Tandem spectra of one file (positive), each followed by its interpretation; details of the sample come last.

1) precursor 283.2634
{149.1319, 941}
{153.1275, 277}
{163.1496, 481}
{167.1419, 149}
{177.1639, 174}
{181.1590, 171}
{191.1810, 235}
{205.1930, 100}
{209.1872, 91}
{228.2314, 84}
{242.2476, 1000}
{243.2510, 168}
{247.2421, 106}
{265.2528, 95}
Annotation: C18H35O2+; most likely C18H34O2 as [M+H]+. No structure assigned. Much of the strong signal is not assigned to this ion. tR 191 s.

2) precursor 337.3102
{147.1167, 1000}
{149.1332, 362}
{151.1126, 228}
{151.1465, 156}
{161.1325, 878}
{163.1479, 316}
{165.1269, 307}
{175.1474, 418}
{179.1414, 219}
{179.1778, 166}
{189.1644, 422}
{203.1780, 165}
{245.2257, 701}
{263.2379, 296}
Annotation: Ranked ion formulas (unconfirmed): C22H41O2+ 0.72. Under C22H41O2+: fragments: 263.2379 C18H31O+, 175.1474 C13H19+, 165.1269 C11H17O+, 163.1479 C12H19+, 161.1325 C12H17+, 151.1126 C10H15O+, 149.1332 C11H17+, 147.1167 C11H15+. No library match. tR 279 s.

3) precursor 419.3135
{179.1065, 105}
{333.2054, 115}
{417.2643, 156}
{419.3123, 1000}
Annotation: Ion formula probably C24H44NaO4+. A better scan would help confirm this. tR 336 s.

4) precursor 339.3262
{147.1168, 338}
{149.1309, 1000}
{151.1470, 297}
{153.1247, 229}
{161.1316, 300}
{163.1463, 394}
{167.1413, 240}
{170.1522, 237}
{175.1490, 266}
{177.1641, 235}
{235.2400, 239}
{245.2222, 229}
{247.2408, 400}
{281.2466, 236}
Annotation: Ion formula C22H43O2+; adduct and structure open. A better scan would help confirm this. tR 312 s.

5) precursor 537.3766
{155.0690, 72}
{251.1287, 26} <C14H19O4+>
{257.2465, 131} <C16H33O2+>
{269.1364, 589} <C12H22NaO5+>
{270.1424, 71}
{377.2674, 23}
{405.2992, 114} <C23H42NaO4+>
{406.3005, 20}
{423.3075, 25} <C23H44NaO5+>
{534.3865, 34}
{535.2701, 21}
{535.3678, 43}
{535.3931, 50}
{537.3762, 1000} <C29H54NaO7+ (precursor)>
Annotation: Ion formula probably C29H54NaO7+. (p = 0.80). tR 327 s.
Ranked candidates for C29H54O7 [M+Na]+: CC(C)CCC(CCC(C)C)OC(=O)CCCCCOC(=O)C(C)(COC(=O)C(C)C)COC(C)C (0.12) | not listed (0.88)

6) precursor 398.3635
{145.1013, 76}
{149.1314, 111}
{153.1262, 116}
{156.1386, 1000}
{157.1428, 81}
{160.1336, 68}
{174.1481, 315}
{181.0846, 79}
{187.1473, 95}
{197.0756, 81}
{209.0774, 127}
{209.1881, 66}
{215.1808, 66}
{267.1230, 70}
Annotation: Ranked ion formulas (unconfirmed): C24H48NO3+ 0.68. The first would be C24H47NO3 as [M+H]+. Under C24H48NO3+: fragment formulas: 187.1473 C14H19+, 174.1481 C9H20NO2+, 160.1336 C8H18NO2+, 156.1386 C9H18NO+, 149.1314 C11H17+, 145.1013 C11H13+. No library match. tR 329 s.

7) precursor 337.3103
{147.1163, 935} <C11H15+>
{149.1318, 570} <C11H17+>
{151.1125, 380} <C10H15O+>
{151.1475, 178} <C11H19+>
{161.1329, 719} <C12H17+>
{163.1474, 466} <C12H19+>
{165.1274, 166} <C11H17O+>
{175.1471, 549} <C13H19+>
{179.1431, 152} <C12H19O+>
{179.1797, 154} <C13H23+>
{189.1636, 254}
{245.2265, 1000}
{246.2303, 189}
{263.2368, 473} <C18H31O+ (C4H10O lost)>
Annotation: C22H41O2+; most likely C22H40O2 as [M+H]+. No structure assigned. (p = 0.97). tR 283 s.

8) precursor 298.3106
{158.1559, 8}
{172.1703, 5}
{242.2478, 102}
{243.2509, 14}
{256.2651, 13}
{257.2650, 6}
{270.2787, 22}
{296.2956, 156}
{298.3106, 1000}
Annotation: C19H40NO+; most likely C19H39NO as [M+H]+. No structure assigned. tR 301 s.

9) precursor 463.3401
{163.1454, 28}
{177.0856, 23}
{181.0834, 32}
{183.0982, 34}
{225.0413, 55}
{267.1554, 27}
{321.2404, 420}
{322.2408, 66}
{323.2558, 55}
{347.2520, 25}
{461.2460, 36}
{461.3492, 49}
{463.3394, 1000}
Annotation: Ion formula probably C28H47O5+. A better scan would help confirm this. tR 267 s.

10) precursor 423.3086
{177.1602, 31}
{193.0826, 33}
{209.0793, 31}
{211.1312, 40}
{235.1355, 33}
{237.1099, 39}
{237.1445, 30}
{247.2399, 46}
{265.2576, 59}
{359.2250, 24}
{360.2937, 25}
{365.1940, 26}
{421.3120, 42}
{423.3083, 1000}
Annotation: Ion formula C23H44NaO5+; adduct and structure open. This ion alone may not settle the call. tR 299 s.

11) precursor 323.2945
{147.1165, 1000} <C11H15+>
{149.1320, 514} <C11H17+>
{151.1108, 395} <C10H15O+>
{151.1490, 189} <C11H19+>
{161.1327, 755} <C12H17+>
{163.1482, 431} <C12H19+>
{165.1272, 300} <C11H17O+>
{175.1473, 394} <C13H19+>
{179.1434, 238} <C12H19O+>
{189.1645, 273}
{219.2086, 167}
{221.2274, 189} <C16H29+>
{245.2276, 842}
{263.2372, 388} <C18H31O+ (C3H8O lost)>
Annotation: Tentatively the lipid FA 18:2 ester of isopropanol (C21H38O2, [M+H]+). (p = 0.63). tR 251 s.

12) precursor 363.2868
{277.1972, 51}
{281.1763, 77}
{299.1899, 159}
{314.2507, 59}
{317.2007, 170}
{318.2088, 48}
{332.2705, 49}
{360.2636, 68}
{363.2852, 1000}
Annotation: Ion formula C21H40NaO3+; adduct and structure open. This ion alone may not settle the call. tR 246 s.

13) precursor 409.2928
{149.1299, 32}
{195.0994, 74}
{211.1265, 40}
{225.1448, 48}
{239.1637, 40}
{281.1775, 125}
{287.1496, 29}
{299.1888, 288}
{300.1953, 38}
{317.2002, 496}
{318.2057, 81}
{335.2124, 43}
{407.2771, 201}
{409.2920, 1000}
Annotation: Ion formula probably C22H42NaO5+. This ion alone may not settle the call. tR 242 s.

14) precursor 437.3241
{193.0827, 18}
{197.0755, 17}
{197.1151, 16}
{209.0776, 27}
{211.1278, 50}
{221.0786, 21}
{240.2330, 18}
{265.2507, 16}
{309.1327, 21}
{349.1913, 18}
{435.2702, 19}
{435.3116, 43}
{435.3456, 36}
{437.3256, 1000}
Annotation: Ion formula probably C24H46NaO5+. This ion alone may not settle the call. tR 318 s.

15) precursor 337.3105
{147.1161, 924} <C11H15+>
{149.1318, 545} <C11H17+>
{151.1124, 254} <C10H15O+>
{151.1481, 245} <C11H19+>
{161.1324, 828} <C12H17+>
{163.1488, 327} <C12H19+>
{165.1263, 263} <C11H17O+>
{175.1481, 536} <C13H19+>
{179.1432, 203} <C12H19O+>
{181.1599, 213}
{189.1643, 287}
{221.2266, 183} <C16H29+>
{245.2267, 1000}
{263.2359, 294} <C18H31O+ (C4H10O lost)>
Annotation: C22H41O2+; most likely C22H40O2 as [M+H]+. No structure assigned. Likely class: Fatty Acyls. (p = 0.96). tR 281 s.

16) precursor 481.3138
{155.0671, 110} <C6H12NaO3+>
{207.2101, 21}
{225.2216, 88} <C15H29O+>
{243.2321, 225} <C15H31O2+>
{261.2419, 67} <C15H33O3+>
{269.1361, 683} <C12H22NaO5+>
{270.1402, 134}
{325.1949, 19}
{349.2367, 153}
{350.2372, 22}
{367.2426, 23}
{479.2982, 23}
{479.3327, 40}
{481.3144, 1000} <C25H46NaO7+ (precursor)>
Annotation: Ion formula probably C25H46NaO7+. (p = 0.74). tR 248 s.

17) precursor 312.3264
{158.1541, 20} <C9H20NO+>
{172.1703, 15} <C10H22NO+>
{242.2478, 368} <C15H32NO+ (C5H10 lost)>
{243.2516, 69}
{310.3107, 7}
{312.3265, 1000} <C20H42NO+ (precursor)>
Annotation: Tentatively amylamine-C15:0, CCCCCCCCCCCCCCC(=O)NCCCCC or a related isomer (C20H41NO, [M+H]+). Likely class: Fatty Acyls. (p = 0.53). tR 295 s.
Ranked candidates for C20H41NO [M+H]+: amylamine-C15:0, CCCCCCCCCCCCCCC(=O)NCCCCC (0.53) | CCCCCCCCCCCCCCC(=O)NCCC(C)C (in silico) (0.05) | not listed (0.42)

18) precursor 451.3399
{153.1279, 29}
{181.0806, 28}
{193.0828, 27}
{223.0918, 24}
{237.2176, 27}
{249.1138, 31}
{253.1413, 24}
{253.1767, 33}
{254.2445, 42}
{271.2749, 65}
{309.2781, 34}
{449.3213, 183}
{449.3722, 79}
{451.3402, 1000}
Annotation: Losses from the precursor: C6H12O6 to 271.2749. Small ions: 153.1279 C10H17O+. Formula: undetermined. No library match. tR 317 s.

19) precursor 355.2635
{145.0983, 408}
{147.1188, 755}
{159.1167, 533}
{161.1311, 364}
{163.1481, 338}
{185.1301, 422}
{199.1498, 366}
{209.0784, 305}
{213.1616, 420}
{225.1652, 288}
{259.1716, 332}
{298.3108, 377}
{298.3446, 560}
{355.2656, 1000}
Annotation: Ion formula C24H35O2+; adduct and structure open. tR 330 s.

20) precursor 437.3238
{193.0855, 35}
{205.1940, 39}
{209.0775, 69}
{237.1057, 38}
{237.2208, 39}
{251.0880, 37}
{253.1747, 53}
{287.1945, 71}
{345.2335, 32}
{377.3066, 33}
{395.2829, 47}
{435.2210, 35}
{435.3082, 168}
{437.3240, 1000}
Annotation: Ion formula probably C26H45O5+. A better scan would help confirm this. tR 299 s.

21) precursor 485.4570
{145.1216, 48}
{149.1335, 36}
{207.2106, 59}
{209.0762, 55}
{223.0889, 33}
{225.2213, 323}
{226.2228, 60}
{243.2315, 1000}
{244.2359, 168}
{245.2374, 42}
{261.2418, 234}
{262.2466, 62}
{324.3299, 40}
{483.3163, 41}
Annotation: The ion at 243.2315 would be the monomer if this is a proton-bound dimer. Ranked ion formulas (unconfirmed): C30H61O4+ 0.84. The first would be C30H60O4 as [M+H]+. Under C30H61O4+: main product ions: 261.2418 C15H33O3+, 243.2315 C15H31O2+, 225.2213 C15H29O+, 207.2106 C15H27+, 145.1216 C8H17O2+. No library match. tR 261 s.

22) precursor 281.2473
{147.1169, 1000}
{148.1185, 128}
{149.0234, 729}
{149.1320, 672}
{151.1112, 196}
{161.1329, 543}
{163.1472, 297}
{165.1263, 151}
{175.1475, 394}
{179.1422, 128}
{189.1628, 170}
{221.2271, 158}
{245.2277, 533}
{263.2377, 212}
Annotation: Losses from the precursor: C2H4O2 to 221.2271. Small ions: 163.1472 C12H19+, 149.1320 C11H17+. Formula: undetermined. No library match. tR 164 s.

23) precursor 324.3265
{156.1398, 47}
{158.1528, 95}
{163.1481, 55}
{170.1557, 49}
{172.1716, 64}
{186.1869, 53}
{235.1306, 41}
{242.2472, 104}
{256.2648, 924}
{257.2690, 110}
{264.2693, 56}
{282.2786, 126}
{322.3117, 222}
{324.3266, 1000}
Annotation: Ion formula C21H42NO+; adduct and structure open. tR 316 s.

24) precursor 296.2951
{156.1377, 117} <C9H18NO+>
{157.1418, 25}
{158.1553, 30}
{170.1534, 76} <C10H20NO+>
{184.1707, 72}
{198.1862, 47}
{225.0403, 30}
{240.2330, 29} <C15H30NO+ (C4H8 lost)>
{242.2477, 212} <C15H32NO+ (C4H6 lost)>
{256.2643, 362} <C16H34NO+ (C3H4 lost)>
{257.2626, 29}
{283.0321, 52}
{284.0333, 25}
{296.2957, 1000} <C19H38NO+ (precursor)>
Annotation: Tentatively amylamine-C14:1, CCCCC=CCCCCCCCC(=O)NCCCCC or a related isomer (C19H37NO, [M+H]+). A better scan would help confirm this. (p = 0.64). tR 296 s.

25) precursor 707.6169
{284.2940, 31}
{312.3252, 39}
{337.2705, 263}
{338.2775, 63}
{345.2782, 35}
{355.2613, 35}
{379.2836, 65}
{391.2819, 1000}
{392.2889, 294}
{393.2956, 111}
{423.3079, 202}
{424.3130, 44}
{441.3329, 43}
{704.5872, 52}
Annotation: Ion formula C42H84NaO6+; adduct and structure open. A better scan would help confirm this. Much of the strong signal is not assigned to this ion. tR 305 s.

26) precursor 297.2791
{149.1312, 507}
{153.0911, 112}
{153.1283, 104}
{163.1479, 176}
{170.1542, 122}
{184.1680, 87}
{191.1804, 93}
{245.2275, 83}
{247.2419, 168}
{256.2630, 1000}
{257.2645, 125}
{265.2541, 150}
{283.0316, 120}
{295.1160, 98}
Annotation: Formula: undetermined. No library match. tR 241 s.

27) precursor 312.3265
{158.1534, 23} <C9H20NO+>
{172.1687, 12}
{186.1853, 5}
{242.2482, 401} <C15H32NO+ (C5H10 lost)>
{243.2514, 72}
{244.2566, 6}
{310.3107, 10}
{312.3264, 1000} <C20H42NO+ (precursor)>
Annotation: Tentatively amylamine-C15:0, CCCCCCCCCCCCCCC(=O)NCCCCC or a related isomer (C20H41NO, [M+H]+). Likely class: Fatty Acyls. (p = 0.53). tR 298 s.
Ranked candidates for C20H41NO [M+H]+: amylamine-C15:0, CCCCCCCCCCCCCCC(=O)NCCCCC (0.53) | CCCCCCCCCCCCCCC(=O)NCCC(C)C (in silico) (0.05) | not listed (0.42)

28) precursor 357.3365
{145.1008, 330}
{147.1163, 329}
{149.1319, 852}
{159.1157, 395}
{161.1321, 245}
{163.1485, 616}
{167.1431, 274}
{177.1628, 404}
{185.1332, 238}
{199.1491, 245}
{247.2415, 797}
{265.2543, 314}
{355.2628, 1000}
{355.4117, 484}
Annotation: Ion formula C22H45O3+; adduct and structure open. This ion alone may not settle the call. tR 324 s.

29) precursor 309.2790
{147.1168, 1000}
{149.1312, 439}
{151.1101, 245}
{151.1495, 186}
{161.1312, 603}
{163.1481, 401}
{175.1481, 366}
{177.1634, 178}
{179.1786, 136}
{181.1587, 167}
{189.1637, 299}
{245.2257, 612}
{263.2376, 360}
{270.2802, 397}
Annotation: Losses from the precursor: C2H6O to 263.2376. Small ions: 163.1481 C12H19+. Formula: undetermined. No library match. tR 260 s.

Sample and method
Instrument: maXis
Material: synthetic acyl ester mixture with fatty acid C15:0
Run type: standard
Method: LC-MS/MS, maXis Q-ToF, positive mode
Title: Synthetic mixtures of acyl esters
